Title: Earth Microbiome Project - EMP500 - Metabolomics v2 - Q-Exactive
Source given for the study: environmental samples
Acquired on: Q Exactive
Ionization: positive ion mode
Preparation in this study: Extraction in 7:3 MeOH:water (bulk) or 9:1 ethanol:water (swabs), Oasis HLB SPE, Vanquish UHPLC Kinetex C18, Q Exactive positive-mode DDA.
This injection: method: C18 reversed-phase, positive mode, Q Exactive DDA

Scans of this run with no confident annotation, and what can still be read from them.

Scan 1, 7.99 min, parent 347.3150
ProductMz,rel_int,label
57.070,266,C4H9+
69.070,25,
71.086,261,C5H11+
83.086,31,
85.101,195,C6H13+
89.060,999,
95.085,30,
97.101,30,
107.070,75,C4H11O3+
107.085,42,C8H11+
109.101,30,
121.101,34,
133.086,141,
151.096,233,C6H15O4+
What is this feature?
[M+H]+ of C20H42O4; probably 2-[2-(2-tetradecoxyethoxy)ethoxy]ethanol, CCCCCCCCCCCCCCOCCOCCOCCO or a near isomer. Likely class: Organooxygen compounds.
Ranked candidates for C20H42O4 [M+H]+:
  2-[2-(2-tetradecoxyethoxy)ethoxy]ethanol, CCCCCCCCCCCCCCOCCOCCOCCO (0.70)
  none of these (0.30)

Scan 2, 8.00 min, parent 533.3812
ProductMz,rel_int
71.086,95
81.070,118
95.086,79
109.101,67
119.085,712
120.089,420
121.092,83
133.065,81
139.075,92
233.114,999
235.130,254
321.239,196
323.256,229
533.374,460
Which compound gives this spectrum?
Small ions: 119.085 C9H11+, 109.101 C8H13+, 95.086 C7H11+, 81.070 C6H9+, 71.086 C5H11+. No confident formula. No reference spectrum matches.

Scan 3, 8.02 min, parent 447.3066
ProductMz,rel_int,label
57.070,58,C4H9+
71.086,51,C5H11+
81.070,97,C6H9+
83.086,56,C6H11+
95.085,129,C7H11+
107.085,62,C8H11+
109.065,55,C7H9O+
109.101,76,C8H13+
119.086,77,C9H11+
135.116,79,C10H15+
149.057,150,C7H10NaO2+
159.117,50,C12H15+
321.240,999,C18H34NaO3+
447.306,998,C25H44NaO5+ precursor
Identity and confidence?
Likely formula C25H44O5 ([M+Na]+, ion C25H44NaO5+).

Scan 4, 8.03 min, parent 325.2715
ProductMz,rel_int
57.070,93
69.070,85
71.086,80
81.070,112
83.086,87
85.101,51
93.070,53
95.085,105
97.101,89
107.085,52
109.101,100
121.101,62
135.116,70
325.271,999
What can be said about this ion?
Small ions: 135.116 C10H15+, 109.101 C8H13+, 107.085 C8H11+, 97.101 C7H13+, 95.085 C7H11+, 93.070 C7H9+, 85.101 C6H13+, 83.086 C6H11+, 81.070 C6H9+, 71.086 C5H11+, 69.070 C5H9+, 57.070 C4H9+. Candidate ion formulas, none certain: C18H38NaO3+ (score 0.10, explains 96%). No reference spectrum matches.

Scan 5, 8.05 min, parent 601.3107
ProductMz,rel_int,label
177.029,175,C4H11NaO4P+
179.068,647,C8H12NaO3+
213.029,151,C7H11NaO4P+
215.044,55,C7H13NaO4P+
259.034,621,C8H13NaO6P+
287.102,61,C11H21NaO5P+
315.096,897,C12H21NaO6P+
369.107,60,C15H23NaO7P+
443.180,95,C19H33NaO8P+
471.175,101,C20H33NaO9P+
499.243,267,C23H41NaO8P+
527.237,210,C24H41NaO9P+ (loss of C4H10O)
545.248,135,C24H43NaO10P+ (loss of C4H8)
601.311,999,C28H51NaO10P+ precursor
Which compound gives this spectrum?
Likely formula C28H51O10P ([M+Na]+, ion C28H51NaO10P+).

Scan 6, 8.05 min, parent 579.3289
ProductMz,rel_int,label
145.005,72,C5H6O3P+
152.995,182,C3H6O5P+
162.979,177,C4H4O5P+
180.989,916,C4H6O6P+
216.989,94,C7H6O6P+
219.005,147,C7H8O6P+
235.000,510,C7H8O7P+
237.052,153,C8H14O6P+
244.984,183,C8H6O7P+
262.995,999,C8H8O8P+
319.057,201,
375.120,92,
393.131,68,C16H26O9P+
449.193,82,C20H34O9P+
Best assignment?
Tentative composition C28H52O10P+.

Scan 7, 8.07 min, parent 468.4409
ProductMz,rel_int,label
57.070,98,C4H9+
62.060,224,C2H8NO+
71.086,32,
81.070,72,C6H9+
83.085,38,C6H11+
84.081,63,C5H10N+
85.065,115,C5H9O+
95.085,55,C7H11+
102.091,296,C5H12NO+
123.117,70,C9H15+
311.294,759,C20H39O2+
328.321,111,C20H42NO2+
368.352,833,C23H46NO2+
468.441,999,C29H58NO3+ precursor
Identity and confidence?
[M+H]+ of C29H57NO3; probably CCCCCCCCCCCCCCCCCC(=O)OCCN1C(C)(C)CC(O)CC1(C)C or a near isomer. Likely class: Fatty Acyls.
Ranked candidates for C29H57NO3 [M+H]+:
  CCCCCCCCCCCCCCCCCC(=O)OCCN1C(C)(C)CC(O)CC1(C)C (0.71)
  none of these (0.29)

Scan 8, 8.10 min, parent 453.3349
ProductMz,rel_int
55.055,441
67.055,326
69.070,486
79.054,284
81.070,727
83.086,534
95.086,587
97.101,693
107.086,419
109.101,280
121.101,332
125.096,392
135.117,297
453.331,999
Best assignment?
Candidate ion formulas, none certain: C30H45O3+ (score 0.88, explains 94%). Under C30H45O3+: peaks explained: 135.117 C10H15+, 125.096 C8H13O+, 109.101 C8H13+, 107.086 C8H11+, 97.101 C7H13+, 95.086 C7H11+, 83.086 C6H11+, 81.070 C6H9+, 79.054 C6H7+, 69.070 C5H9+, 67.055 C5H7+, 55.055 C4H7+. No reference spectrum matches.

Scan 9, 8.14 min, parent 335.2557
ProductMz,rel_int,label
67.055,120,C5H7+
69.070,47,C5H9+
81.070,220,C6H9+
83.086,99,C6H11+
93.070,75,C7H9+
95.085,194,C7H11+
109.101,91,C8H13+
111.080,53,C7H11O+
121.101,107,
135.117,50,C10H15+
149.132,43,C11H17+
317.284,50,
318.851,41,
335.256,999,C19H36NaO3+ precursor
Identity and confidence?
Tentative composition C19H36NaO3+.

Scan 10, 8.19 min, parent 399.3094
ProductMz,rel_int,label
57.070,341,C4H9+
69.070,439,C5H9+
71.086,284,C5H11+
81.070,218,C6H9+
85.065,192,C5H9O+
85.101,157,C6H13+
95.085,291,C7H11+
97.065,999,C6H9O+
109.101,234,C8H13+
113.060,178,C6H9O2+
115.075,233,C6H11O2+
125.060,551,C7H9O2+
143.070,296,C7H11O3+
399.308,355,C23H43O5+ precursor
Which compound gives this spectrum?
Tentative composition C23H43O5+.

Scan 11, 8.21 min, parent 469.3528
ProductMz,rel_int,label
55.055,197,C4H7+
57.070,398,C4H9+
69.070,225,C5H9+
71.086,363,C5H11+
81.070,242,C6H9+
83.086,999,C6H11+
85.101,198,C6H13+
95.085,354,C7H11+
97.101,300,C7H13+
111.080,341,C7H11O+
125.096,301,C8H13O+
175.096,494,C8H15O4+
189.112,236,C9H17O4+
469.353,649,C27H49O6+ precursor
What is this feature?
Tentative composition C27H49O6+. Likely class: Glycerolipids.

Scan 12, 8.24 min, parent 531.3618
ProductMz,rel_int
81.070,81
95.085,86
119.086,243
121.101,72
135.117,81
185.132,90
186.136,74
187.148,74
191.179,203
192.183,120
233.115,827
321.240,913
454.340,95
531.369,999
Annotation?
Small ions: 135.117 C10H15+, 119.086 C9H11+, 95.085 C7H11+, 81.070 C6H9+. No confident formula. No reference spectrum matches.

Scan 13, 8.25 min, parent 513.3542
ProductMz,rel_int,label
95.085,390,C7H11+
109.101,295,C8H13+
121.101,279,
135.117,247,C10H15+
159.117,246,C12H15+
179.107,252,C11H15O2+
185.133,420,C14H17+
189.127,226,C13H17O+
189.163,244,C14H21+
191.179,999,C14H23+
203.143,432,C14H19O+
203.179,266,C15H23+
321.240,353,C18H34NaO3+
513.356,842,C30H50NaO5+ precursor
Annotation?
Likely formula C30H50O5 ([M+Na]+, ion C30H50NaO5+). This scan alone may not settle the call.

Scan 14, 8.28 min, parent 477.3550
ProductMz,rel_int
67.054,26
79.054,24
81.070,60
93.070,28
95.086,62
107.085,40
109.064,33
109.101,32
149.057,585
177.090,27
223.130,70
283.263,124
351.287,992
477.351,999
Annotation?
Small ions: 95.086 C7H11+, 81.070 C6H9+. Candidate ion formulas, none certain: C27H50NaO5+ (score 0.11, explains 89%). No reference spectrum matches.

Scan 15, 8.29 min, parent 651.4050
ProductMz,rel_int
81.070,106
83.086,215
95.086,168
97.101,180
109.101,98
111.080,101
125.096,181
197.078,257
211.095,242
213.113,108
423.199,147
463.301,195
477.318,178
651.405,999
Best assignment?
Small ions: 125.096 C8H13O+, 111.080 C7H11O+, 109.101 C8H13+, 97.101 C7H13+, 95.086 C7H11+, 83.086 C6H11+, 81.070 C6H9+. No confident formula. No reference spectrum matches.

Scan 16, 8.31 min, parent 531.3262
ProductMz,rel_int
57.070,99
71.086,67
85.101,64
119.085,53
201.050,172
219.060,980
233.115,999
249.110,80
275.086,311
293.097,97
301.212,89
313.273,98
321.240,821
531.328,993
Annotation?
Small ions: 119.085 C9H11+, 85.101 C6H13+, 71.086 C5H11+, 57.070 C4H9+. No confident formula. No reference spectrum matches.

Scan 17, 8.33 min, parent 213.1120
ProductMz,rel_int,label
55.055,128,C4H7+
69.070,82,C5H9+
79.054,49,C6H7+
83.086,510,C6H11+
93.070,111,C7H9+
95.085,92,C7H11+
97.065,37,C6H9O+
111.080,256,C7H11O+
121.065,71,C8H9O+ (loss of C3H8O3)
129.091,60,C7H13O2+ (loss of C4H4O2)
139.075,53,C8H11O2+ (loss of C3H6O2)
157.086,178,C8H13O3+ (loss of C3H4O)
175.096,270,C8H15O4+ (loss of C3H2)
213.112,999,C11H17O4+ precursor
Annotation?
Likely formula C11H16O4 ([M+H]+, ion C11H17O4+).
Ranked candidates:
  8-oxo-8-prop-2-ynoxyoctanoic acid, C#CCOC(=O)CCCCCCC(=O)O as [M+H]+ (0.15)
  8-(oxiran-2-ylmethoxy)-8-oxooctanoic acid, O=C(O)CCCCCCC(=O)OCC1CO1 as [M+H-H2O]+ (0.07)
  none of these (0.78)

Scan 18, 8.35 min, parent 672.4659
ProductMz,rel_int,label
55.055,115,C4H7+
67.055,125,C5H7+
83.086,191,C6H11+
97.101,423,C7H13+
107.086,162,C8H11+
121.101,112,
125.096,628,C8H13O+
189.112,499,C9H17O4+
213.112,109,C11H17O4+
227.128,999,C12H19O4+
245.138,190,C12H21O5+
397.222,223,C21H33O7+
415.233,318,C21H35O8+
467.336,196,C27H47O6+
Which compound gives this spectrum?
Tentative composition C36H66NO10+.

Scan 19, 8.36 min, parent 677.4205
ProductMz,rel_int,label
55.055,119,C4H7+
67.055,147,C5H7+
83.086,126,C6H11+
95.086,119,C7H11+
97.101,332,C7H13+
109.101,138,C8H13+
121.101,146,
125.096,374,C8H13O+
189.112,195,C9H17O4+
211.094,514,C9H16NaO4+
227.127,227,C12H19O4+
437.215,210,C21H34NaO8+
489.317,239,C27H46NaO6+
677.422,999,C36H62NaO10+ precursor
What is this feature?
Tentative composition C36H62NaO10+.

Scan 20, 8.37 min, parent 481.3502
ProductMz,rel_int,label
57.070,95,C4H9+
67.054,55,C5H7+
69.070,67,C5H9+
71.086,83,C5H11+
79.054,62,C6H7+
81.070,167,C6H9+
83.086,65,C6H11+
95.085,213,C7H11+
97.065,67,C6H9O+
97.101,54,C7H13+
109.101,63,C8H13+
123.080,250,C8H11O+
141.091,57,C8H13O2+
481.350,999,C28H49O6+ precursor
What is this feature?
Tentative composition C28H49O6+.

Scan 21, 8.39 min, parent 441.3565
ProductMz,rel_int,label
55.055,280,C4H7+
57.070,398,C4H9+
67.055,181,C5H7+
69.070,289,C5H9+
71.086,326,C5H11+
81.070,266,C6H9+
83.086,999,C6H11+
85.101,215,C6H13+
93.070,253,C7H9+
95.085,408,C7H11+
109.101,285,C8H13+
111.080,406,C7H11O+
129.091,249,C7H13O2+
313.274,573,C19H37O3+
Annotation?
Tentative composition C26H49O5+. This ion alone may not settle the call.

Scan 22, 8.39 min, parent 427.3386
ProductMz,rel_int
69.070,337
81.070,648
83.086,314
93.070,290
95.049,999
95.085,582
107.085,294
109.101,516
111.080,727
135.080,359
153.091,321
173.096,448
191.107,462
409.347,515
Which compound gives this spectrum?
Small ions: 135.080 C9H11O+, 111.080 C7H11O+, 109.101 C8H13+, 107.085 C8H11+, 95.085 C7H11+, 95.049 C6H7O+, 93.070 C7H9+, 83.086 C6H11+, 81.070 C6H9+, 69.070 C5H9+. No confident formula. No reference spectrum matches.

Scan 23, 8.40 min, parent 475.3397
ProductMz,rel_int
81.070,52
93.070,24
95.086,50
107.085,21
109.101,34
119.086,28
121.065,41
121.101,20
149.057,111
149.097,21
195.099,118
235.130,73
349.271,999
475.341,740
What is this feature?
Small ions: 81.070 C6H9+. Candidate ion formulas, none certain: C27H48NaO5+ (score 0.10, explains 90%). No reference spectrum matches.

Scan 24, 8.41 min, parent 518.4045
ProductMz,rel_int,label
57.070,145,C4H9+
71.086,155,C5H11+
83.086,143,C6H11+
85.101,103,C6H13+
95.085,117,C7H11+
97.101,334,C7H13+
123.117,122,C9H15+
125.096,415,C8H13O+
171.101,97,C9H15O3+
189.112,424,C9H17O4+
227.128,624,C12H19O4+
245.138,592,C12H21O5+
313.273,999,C19H37O3+
483.368,327,C28H51O6+ (loss of H2O + NH3)
What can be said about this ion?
Tentative composition C28H56NO7+.

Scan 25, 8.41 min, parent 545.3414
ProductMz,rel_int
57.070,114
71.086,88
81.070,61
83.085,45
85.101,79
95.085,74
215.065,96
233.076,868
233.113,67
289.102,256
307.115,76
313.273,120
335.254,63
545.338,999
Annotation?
Small ions: 95.085 C7H11+, 85.101 C6H13+, 83.085 C6H11+, 81.070 C6H9+, 71.086 C5H11+, 57.070 C4H9+. No confident formula. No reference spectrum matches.

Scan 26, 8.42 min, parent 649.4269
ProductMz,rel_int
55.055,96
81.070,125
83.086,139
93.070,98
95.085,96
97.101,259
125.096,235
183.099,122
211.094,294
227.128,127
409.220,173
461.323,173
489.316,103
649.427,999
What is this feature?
Small ions: 125.096 C8H13O+, 97.101 C7H13+, 95.085 C7H11+, 93.070 C7H9+, 83.086 C6H11+, 81.070 C6H9+, 55.055 C4H7+. No confident formula. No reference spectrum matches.

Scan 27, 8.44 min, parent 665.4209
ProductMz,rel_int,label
57.070,135,C4H9+
81.070,126,C6H9+
83.086,117,C6H11+
95.086,120,C7H11+
97.101,393,C7H13+
107.085,129,C8H11+
109.101,104,C8H13+
125.096,502,C8H13O+
189.112,233,C9H17O4+
211.094,740,C9H16NaO4+
227.127,314,C12H19O4+
437.214,241,C21H34NaO8+
477.318,440,C26H46NaO6+
665.421,999,C35H62NaO10+ precursor
Identity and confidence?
Tentative composition C35H62NaO10+.

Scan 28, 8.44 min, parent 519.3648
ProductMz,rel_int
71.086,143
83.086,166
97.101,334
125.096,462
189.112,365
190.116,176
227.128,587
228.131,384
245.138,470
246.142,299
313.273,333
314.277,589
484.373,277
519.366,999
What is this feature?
Small ions: 125.096 C8H13O+, 97.101 C7H13+, 83.086 C6H11+, 71.086 C5H11+. No confident formula. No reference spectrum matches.

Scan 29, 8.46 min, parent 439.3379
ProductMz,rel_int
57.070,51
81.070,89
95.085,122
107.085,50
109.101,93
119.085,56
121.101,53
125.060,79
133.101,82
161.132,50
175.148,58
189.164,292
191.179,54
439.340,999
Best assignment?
Small ions: 161.132 C12H17+, 133.101 C10H13+, 125.060 C7H9O2+, 119.085 C9H11+, 109.101 C8H13+, 107.085 C8H11+, 95.085 C7H11+, 81.070 C6H9+, 57.070 C4H9+. Candidate ion formulas, none certain: C21H47N2O7+ (score 0.10, explains 100%). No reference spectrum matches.
